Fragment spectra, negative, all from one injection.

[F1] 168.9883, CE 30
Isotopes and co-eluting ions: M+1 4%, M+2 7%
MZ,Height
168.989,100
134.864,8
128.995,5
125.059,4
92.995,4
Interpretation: Likely inorganic or metal-containing ion. A better scan would help confirm this. Estimated probability 0.78. Retention time: 471 s.

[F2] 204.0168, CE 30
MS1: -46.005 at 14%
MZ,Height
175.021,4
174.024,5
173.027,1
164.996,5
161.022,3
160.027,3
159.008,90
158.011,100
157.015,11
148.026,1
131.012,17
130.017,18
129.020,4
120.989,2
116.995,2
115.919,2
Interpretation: Precursor loses CH2O2 to 158.011, C2H2O3 to 130.017. Retention time: 472 s.

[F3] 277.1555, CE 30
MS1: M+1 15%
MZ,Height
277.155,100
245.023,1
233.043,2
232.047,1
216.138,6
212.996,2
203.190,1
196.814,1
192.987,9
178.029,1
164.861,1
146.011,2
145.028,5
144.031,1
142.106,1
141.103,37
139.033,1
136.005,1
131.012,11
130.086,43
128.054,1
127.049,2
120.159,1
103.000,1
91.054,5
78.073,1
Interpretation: [M-H]- of C15H22N2O3; probably H-Phe-Leu-OH, CC(C)CC(NC(=O)C(N)Cc1ccccc1)C(=O)O or a near isomer. Class: Carboxylic acids and derivatives. Estimated probability 0.74. Retention time: 472 s.
Ranked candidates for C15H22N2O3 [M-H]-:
- H-Phe-Leu-OH, CC(C)CC(NC(=O)C(N)Cc1ccccc1)C(=O)O, p=16%
- Phenylalanylisoleucine, CCC(C)C(NC(=O)C(N)Cc1ccccc1)C(=O)O, p=12%
- not listed, p=72%
Fragment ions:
- 91.054: C7H7-
- 127.049: C5H7N2O2-
- 130.086: C6H12NO2-
- 141.103: C7H13N2O-
- 145.028: C9H5O2-
- 216.138: C14H18NO- (CH3NO2 lost)
- 277.155: C15H21N2O3- precursor

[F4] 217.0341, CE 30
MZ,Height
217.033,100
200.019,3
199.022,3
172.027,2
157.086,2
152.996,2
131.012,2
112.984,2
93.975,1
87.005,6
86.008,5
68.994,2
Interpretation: Precursor loses H2O to 199.022. Retention time: 474 s.

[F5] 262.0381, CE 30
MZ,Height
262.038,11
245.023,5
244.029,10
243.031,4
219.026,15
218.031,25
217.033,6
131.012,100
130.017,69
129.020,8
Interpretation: Likely metal adduct ion. Estimated probability 0.60. Retention time: 476 s.

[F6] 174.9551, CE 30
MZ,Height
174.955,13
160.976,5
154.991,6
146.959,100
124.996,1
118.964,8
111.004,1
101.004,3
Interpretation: Probably not a sample metabolite as such: calcium adduct ion, CaC3H3O6-. A better scan would help confirm this. Estimated probability 0.81. Retention time: 477 s.

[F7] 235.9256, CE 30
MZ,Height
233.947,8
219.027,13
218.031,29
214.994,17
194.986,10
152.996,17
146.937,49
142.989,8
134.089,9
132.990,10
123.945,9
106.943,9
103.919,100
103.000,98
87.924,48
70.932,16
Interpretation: Likely inorganic or metal-containing ion. Estimated probability 0.80. Retention time: 477 s.

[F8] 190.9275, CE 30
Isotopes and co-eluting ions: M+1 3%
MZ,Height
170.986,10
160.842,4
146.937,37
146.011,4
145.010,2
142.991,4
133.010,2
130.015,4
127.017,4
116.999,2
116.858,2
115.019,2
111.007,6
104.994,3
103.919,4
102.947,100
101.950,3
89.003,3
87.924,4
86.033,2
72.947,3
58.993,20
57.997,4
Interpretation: Likely inorganic or metal-containing ion. Estimated probability 0.80. Retention time: 478 s.

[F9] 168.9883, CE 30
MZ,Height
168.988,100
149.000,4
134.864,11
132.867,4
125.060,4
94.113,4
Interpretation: Likely inorganic or metal-containing ion. A better scan would help confirm this. Estimated probability 0.78. Retention time: 482 s.

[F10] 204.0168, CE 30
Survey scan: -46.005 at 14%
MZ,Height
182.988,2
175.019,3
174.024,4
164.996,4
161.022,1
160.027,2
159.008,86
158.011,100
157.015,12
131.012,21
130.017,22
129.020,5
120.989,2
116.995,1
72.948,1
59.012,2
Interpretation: Precursor loses CH2O2 to 158.011, C2H2O3 to 130.017. Retention time: 484 s.

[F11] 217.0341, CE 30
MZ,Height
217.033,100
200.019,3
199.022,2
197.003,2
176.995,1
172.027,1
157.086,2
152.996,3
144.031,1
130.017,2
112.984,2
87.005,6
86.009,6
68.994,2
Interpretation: Precursor loses H2O to 199.022. Retention time: 484 s.

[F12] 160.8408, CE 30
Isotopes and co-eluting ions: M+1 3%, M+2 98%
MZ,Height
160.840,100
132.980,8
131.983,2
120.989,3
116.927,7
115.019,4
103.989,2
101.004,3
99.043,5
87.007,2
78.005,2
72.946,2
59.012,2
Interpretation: Likely inorganic or metal-containing ion. A better scan would help confirm this. Estimated probability 0.78. Retention time: 485 s.

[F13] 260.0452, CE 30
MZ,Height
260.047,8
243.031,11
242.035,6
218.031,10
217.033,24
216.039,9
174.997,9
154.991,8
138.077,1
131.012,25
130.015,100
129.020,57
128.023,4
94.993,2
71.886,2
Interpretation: Unassigned. Retention time: 485 s.

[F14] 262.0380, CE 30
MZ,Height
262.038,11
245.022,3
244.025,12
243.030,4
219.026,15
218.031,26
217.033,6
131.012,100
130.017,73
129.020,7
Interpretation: Likely metal adduct ion. Estimated probability 0.60. Retention time: 486 s.

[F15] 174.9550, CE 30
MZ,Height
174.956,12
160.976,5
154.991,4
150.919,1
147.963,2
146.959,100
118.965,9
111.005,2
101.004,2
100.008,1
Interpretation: Probably not a sample metabolite as such: calcium adduct ion, CaC3H3O6-. A better scan would help confirm this. Estimated probability 0.82. Retention time: 487 s.

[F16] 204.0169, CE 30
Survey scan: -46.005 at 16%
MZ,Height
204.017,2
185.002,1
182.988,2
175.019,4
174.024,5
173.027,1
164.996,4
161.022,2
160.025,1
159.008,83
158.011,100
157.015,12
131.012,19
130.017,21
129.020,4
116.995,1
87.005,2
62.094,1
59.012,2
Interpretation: Precursor loses CH2O2 to 158.011, C2H2O3 to 130.017. Retention time: 494 s.

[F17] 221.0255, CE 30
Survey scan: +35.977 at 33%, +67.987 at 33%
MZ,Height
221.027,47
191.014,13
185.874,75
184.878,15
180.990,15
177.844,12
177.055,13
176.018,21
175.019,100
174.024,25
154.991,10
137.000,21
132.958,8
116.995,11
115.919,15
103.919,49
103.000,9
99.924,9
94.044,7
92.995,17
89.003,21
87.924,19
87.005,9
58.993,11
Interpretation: Precursor loses CH2O to 191.014, CH2O2 to 175.019. Retention time: 496 s.

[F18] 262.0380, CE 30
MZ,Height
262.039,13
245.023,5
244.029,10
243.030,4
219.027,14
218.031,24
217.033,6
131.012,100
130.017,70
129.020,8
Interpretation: Likely metal adduct ion. Estimated probability 0.60. Retention time: 497 s.

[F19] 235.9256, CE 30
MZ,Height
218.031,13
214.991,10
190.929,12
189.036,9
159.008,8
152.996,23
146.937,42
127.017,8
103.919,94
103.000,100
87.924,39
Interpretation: Likely inorganic or metal-containing ion. Estimated probability 0.80. Retention time: 498 s.

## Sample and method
Organism or sample type: Homo sapiens
Instrument: Agilent 6545 QTOF
Material: breast cancer cells
Genotype: control (empty vector)
Extract: 80% methanol
Strain: MDA-MB-231
This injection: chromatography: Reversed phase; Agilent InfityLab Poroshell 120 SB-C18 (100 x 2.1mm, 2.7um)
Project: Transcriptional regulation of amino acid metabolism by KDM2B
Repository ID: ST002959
